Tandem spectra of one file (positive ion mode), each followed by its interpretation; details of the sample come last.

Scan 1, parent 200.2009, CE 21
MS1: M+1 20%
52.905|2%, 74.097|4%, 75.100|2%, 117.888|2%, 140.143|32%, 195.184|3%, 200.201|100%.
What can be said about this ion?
Ion C12H26NO+, likely [M+H]+ of C12H25NO; structure open. RT 25.6 min.
Peak formulas, by exact mass: 74.097 = C4H12N+ | 140.143 = C9H18N+ (C3H8O lost) | 200.201 = C12H26NO+ (precursor)

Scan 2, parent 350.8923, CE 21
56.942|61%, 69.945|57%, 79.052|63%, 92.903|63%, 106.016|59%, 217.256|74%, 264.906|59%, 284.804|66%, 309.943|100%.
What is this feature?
Reads as inorganic or metal-containing ion. RT 25.7 min.

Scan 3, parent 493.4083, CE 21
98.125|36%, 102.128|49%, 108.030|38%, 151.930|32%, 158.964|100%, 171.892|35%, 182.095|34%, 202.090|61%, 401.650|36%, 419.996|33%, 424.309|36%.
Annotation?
Best ion formula, uncertain: C30H54NO4+. The selected precursor is its M+1 isotope peak. The spectrum may be mixed. RT 25.7 min.

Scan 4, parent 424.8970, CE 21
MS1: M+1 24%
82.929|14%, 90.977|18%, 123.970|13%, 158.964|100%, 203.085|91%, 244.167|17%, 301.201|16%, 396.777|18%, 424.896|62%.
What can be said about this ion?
Reads as inorganic or metal-containing ion. This scan alone may not settle the call. RT 25.7 min.

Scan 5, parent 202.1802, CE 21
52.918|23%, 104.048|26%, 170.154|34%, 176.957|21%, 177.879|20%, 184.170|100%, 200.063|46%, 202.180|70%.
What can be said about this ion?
Composition C11H24NO2+; not identified further. This scan alone may not settle the call. RT 25.8 min.

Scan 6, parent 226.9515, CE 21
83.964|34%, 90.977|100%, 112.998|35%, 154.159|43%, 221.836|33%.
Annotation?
Reads as inorganic or metal-containing ion. RT 25.8 min.

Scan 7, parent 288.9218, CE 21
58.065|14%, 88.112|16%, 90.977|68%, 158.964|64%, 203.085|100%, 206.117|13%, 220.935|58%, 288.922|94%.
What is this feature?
Reads as inorganic or metal-containing ion. RT 25.8 min.

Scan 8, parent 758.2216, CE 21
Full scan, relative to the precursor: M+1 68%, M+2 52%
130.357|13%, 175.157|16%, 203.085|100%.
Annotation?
Reads as siloxane background ion. This scan alone may not settle the call. RT 25.9 min.

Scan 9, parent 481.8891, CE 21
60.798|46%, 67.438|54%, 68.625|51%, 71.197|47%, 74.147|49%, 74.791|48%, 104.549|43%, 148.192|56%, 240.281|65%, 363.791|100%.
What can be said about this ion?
Reads as inorganic or metal-containing ion. This scan alone may not settle the call. RT 26.0 min.

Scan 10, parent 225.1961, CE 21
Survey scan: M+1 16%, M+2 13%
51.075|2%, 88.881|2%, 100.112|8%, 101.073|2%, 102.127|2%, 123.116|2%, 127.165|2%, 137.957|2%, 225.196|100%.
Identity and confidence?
[M+H]+ of C13H24N2O; best candidate, uncertain: Dicyclohexylurea, O=C(NC1CCCCC1)NC1CCCCC1. RT 26.0 min.
Possible structures for C13H24N2O [M+H]+ (probability): Dicyclohexylurea, O=C(NC1CCCCC1)NC1CCCCC1 52% | something else 48%
Peak formulas, by exact mass: 100.112 = C6H14N+ | 102.127 = C6H16N+ | 123.116 = C9H15+ | 225.196 = C13H25N2O+ (precursor)

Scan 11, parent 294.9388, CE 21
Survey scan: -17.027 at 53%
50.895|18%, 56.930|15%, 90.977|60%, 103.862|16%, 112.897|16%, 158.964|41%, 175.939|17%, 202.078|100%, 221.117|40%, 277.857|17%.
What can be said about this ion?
Probably not a sample metabolite as such: salt cluster ion, C4O4F6Na3+. RT 26.0 min.

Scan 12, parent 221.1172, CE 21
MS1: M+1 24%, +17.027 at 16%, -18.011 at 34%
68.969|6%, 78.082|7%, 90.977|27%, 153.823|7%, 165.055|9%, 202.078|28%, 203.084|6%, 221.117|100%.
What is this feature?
Best ion formula, uncertain: C13H17O3+. May be an in-source fragment. RT 26.0 min.

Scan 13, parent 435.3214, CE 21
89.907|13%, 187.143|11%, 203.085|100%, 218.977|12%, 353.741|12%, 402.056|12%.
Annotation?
Tentative formulas, best first: C25H43N2O4+, score 0.20. RT 26.0 min.

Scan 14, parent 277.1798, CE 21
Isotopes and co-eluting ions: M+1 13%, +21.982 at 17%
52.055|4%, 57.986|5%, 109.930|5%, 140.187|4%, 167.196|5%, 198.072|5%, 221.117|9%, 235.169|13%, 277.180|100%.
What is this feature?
Best ion formula, uncertain: C17H25O3+. RT 26.1 min.

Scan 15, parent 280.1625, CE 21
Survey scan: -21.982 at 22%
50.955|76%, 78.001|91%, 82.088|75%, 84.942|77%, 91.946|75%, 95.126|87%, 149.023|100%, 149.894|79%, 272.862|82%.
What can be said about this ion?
Composition C16H23O4+; not identified further. The selected precursor is its M+1 isotope peak. RT 26.1 min.

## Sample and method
Species: Homo sapiens; human cytomegalovirus
Acquired on: Thermo Orbitrap Exploris 240
Material: cultured primary fibroblast cells
Treatment: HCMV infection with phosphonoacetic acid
Method: positive mode, reversed phase C18
Dose: 100 ug/mL
Time: 72 hours post infection
Strain: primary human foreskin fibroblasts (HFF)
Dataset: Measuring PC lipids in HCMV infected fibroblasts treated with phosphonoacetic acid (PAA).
